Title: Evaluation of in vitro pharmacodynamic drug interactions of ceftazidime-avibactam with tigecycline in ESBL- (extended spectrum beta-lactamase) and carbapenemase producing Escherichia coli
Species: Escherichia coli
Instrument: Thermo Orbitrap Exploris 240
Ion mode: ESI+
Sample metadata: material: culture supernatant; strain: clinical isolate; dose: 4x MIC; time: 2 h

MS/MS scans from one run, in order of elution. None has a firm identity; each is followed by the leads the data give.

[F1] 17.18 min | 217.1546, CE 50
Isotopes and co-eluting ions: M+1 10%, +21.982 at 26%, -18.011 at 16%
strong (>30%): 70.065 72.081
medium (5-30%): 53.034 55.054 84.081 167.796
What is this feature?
Ion C10H21N2O3+, likely [M+H]+ of C10H20N2O3; structure open.
Candidates for C10H20N2O3 [M+H]+, with the chance of each: Valylvaline, CC(C)C(N)C(=O)NC(C(=O)O)C(C)C (0.13); something else (0.87)
Annotated peaks: 84.081 = C5H10N+; 72.081 = C4H10N+; 70.065 = C4H8N+; 55.054 = C4H7+

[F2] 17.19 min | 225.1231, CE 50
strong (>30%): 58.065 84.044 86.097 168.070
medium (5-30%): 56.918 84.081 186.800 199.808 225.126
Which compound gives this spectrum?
Composition C11H17N2O3+; not identified further. This scan alone may not settle the call. The spectrum may be mixed.
Annotated peaks: 86.097 = C5H12N+; 84.081 = C5H10N+; 84.044 = C4H6NO+; 58.065 = C3H8N+

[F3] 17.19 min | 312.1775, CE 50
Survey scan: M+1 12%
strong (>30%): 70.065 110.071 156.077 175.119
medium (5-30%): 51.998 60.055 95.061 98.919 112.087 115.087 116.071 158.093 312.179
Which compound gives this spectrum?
[M+H]+ of C12H21N7O3; a weak lead is arginylhistidine, N=C(N)NCCCC(N)C(=O)NC(Cc1cnc[nH]1)C(=O)O or something close to it. Likely class: Carboxylic acids and derivatives.
Candidates for C12H21N7O3 [M+H]+, with the chance of each: arginylhistidine, N=C(N)NCCCC(N)C(=O)NC(Cc1cnc[nH]1)C(=O)O (0.32); histidylarginine, NC(N)=NCCCC(NC(=O)C(N)Cc1cnc[nH]1)C(=O)O (0.05); something else (0.63)
Annotated peaks: 312.179 = C12H22N7O3+ precursor; 175.119 = C6H15N4O2+; 158.093 = C6H12N3O2+; 156.077 = C6H10N3O2+; 116.071 = C5H10NO2+; 115.087 = C5H11N2O+; 112.087 = C5H10N3+; 110.071 = C5H8N3+; 95.061 = C5H7N2+; 70.065 = C4H8N+

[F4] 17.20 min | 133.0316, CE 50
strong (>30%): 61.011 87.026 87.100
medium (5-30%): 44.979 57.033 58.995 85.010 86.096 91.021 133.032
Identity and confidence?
Ion C5H9O2S+, likely [M+H]+ of C5H8O2S; structure open. The spectrum may be mixed.
Candidates for C5H8O2S [M+H]+, with the chance of each: 3-methylsulfanyloxolan-2-one, CSC1CCOC1=O (0.19); something else (0.81)
Annotated peaks: 133.032 = C5H9O2S+ precursor; 91.021 = C3H7OS+ (loss of C2H2O); 87.026 = C4H7S+ (loss of CH2O2); 85.010 = C4H5S+ (loss of CH4O2); 61.011 = C2H5S+ (loss of C3H4O2); 58.995 = C2H3S+ (loss of C3H6O2); 57.033 = C3H5O+ (loss of C2H4OS); 44.979 = CHS+ (loss of C4H8O2)

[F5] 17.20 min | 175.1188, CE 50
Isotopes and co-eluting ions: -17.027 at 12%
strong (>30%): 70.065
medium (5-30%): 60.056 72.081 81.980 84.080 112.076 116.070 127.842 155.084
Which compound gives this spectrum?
[M+H]+ of C6H14N4O2, probably Arginine, NC(N)=NCCCC(N)C(=O)O. Likely class: Carboxylic acids and derivatives.
Candidates for C6H14N4O2 [M+H]+, with the chance of each: Arginine, NC(N)=NCCCC(N)C(=O)O (0.73); something else (0.27)
Annotated peaks: 116.070 = C5H10NO2+ (*CCCC(N)C(=O)O); 84.080 = C5H10N+ (loss of CH5N3O2); 72.081 = C4H10N+; 70.065 = C4H8N+

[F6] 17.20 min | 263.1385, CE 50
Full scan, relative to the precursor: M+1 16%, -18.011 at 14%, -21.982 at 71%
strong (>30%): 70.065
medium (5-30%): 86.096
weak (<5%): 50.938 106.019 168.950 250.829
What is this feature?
Ion C14H19N2O3+, likely [M+H]+ of C14H18N2O3; structure open. This scan alone may not settle the call.
Annotated peaks: 86.096 = C5H12N+; 70.065 = C4H8N+

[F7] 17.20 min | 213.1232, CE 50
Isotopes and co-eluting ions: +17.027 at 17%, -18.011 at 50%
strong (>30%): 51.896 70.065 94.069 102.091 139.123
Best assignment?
Ion C10H17N2O3+, likely [M+H]+ of C10H16N2O3; structure open. Likely class: Carboxylic acids and derivatives.
Candidates for C10H16N2O3 [M+H]+, with the chance of each: CCNC1(Cc2cc(CO)on2)COC1 (0.04); Pro-Pro, O=C(O)C1CCCN1C(=O)C1CCCN1 (0.04); O=C1NC(CCCO)C(=O)N2CCCC12 (in silico) (0.03); something else (0.89)
Annotated peaks: 139.123 = C8H15N2+ (loss of C2H2O3); 102.091 = C5H12NO+; 70.065 = C4H8N+

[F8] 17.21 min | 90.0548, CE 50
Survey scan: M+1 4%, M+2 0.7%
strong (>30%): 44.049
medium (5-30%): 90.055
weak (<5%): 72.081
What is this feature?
Tentatively Alanine, CC(N)C(=O)O (C3H7NO2, [M+H]+). Likely class: Carboxylic acids and derivatives.
Candidates for C3H7NO2 [M+H]+, with the chance of each: Alanine, CC(N)C(=O)O (0.51); Sarcosine, CNCC(=O)O (0.13); something else (0.36)
Annotated peaks: 90.055 = C3H8NO2+ precursor; 44.049 = C2H6N+ (loss of CH2O2)

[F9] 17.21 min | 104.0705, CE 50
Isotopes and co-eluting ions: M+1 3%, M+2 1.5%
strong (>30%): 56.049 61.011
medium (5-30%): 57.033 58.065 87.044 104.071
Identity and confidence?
Ion C4H10NO2+, likely [M+H]+ of C4H9NO2; structure open.
Candidates for C4H9NO2 [M+H]+, with the chance of each: (3-aminooxetan-3-yl)methanol, NC1(CO)COC1 (0.11); something else (0.89)
Annotated peaks: 104.071 = C4H10NO2+ precursor; 87.044 = C4H7O2+ (loss of NH3); 58.065 = C3H8N+ (loss of CH2O2); 57.033 = C3H5O+ (loss of CH5NO); 56.049 = C3H6N+ (loss of CH4O2)

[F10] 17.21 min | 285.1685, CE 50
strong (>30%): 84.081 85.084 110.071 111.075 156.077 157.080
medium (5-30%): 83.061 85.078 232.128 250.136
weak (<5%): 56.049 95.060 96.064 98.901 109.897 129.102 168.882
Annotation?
Small ions: 156.077 C6H10N3O2+, 110.071 C5H8N3+, 84.081 C5H10N+, 83.061 C4H7N2+. Often a marker: 110.071 (histidine immonium), 84.081 (lysine or pipecolate immonium); isomers are possible. The spectrum may be mixed.

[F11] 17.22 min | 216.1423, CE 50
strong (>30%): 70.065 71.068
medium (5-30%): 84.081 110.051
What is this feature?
[M+H]+ of C10H18N2O3; probably H-Pro-Val-OH, CC(C)C(NC(=O)C1CCCN1)C(=O)O or a near isomer. Likely class: Carboxylic acids and derivatives. What was isolated is the M+1 isotope of that ion. The spectrum may be mixed.

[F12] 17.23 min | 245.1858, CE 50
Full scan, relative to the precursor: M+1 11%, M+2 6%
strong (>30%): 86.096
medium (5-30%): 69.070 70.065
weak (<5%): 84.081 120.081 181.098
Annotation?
[M+H]+ of C12H24N2O3; a weak lead is H-Leu-Ile-OH, CCC(C)C(NC(=O)C(N)CC(C)C)C(=O)O or something close to it. Likely class: Carboxylic acids and derivatives.
Annotated peaks: 120.081 = C8H10N+; 86.096 = C5H12N+; 84.081 = C5H10N+; 70.065 = C4H8N+; 69.070 = C5H9+

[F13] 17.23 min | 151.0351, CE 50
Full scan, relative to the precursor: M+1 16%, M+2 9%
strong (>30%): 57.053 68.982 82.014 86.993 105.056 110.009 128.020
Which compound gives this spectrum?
Probably not a sample metabolite as such: magnesium adduct ion, MgC5H7N2O2+.

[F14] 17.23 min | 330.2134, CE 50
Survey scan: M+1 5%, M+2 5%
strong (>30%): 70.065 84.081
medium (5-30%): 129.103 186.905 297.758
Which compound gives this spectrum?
Ion C14H28N5O4+, likely [M+H]+ of C14H27N5O4; structure open.
Annotated peaks: 129.103 = C6H13N2O+; 84.081 = C5H10N+; 70.065 = C4H8N+

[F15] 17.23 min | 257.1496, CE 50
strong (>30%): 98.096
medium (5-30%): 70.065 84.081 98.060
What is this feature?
Ion C12H21N2O4+, likely [M+H]+ of C12H20N2O4; structure open. Likely class: Carboxylic acids and derivatives. The spectrum may be mixed.
Candidates for C12H20N2O4 [M+H]+, with the chance of each: CCC(C)C(NC(=O)CN1CCCC1=O)C(=O)O (0.10); CC(C)CC(NC(=O)C1CCCN1C=O)C(=O)O (in silico) (0.06); CCC(C)C(NC(=O)C1CCCN1C=O)C(=O)O (in silico) (0.05); CC(C)CC(NC(=O)CN1CCCC1=O)C(=O)O (0.03); something else (0.76)
Annotated peaks: 98.096 = C6H12N+; 98.060 = C5H8NO+; 84.081 = C5H10N+; 70.065 = C4H8N+
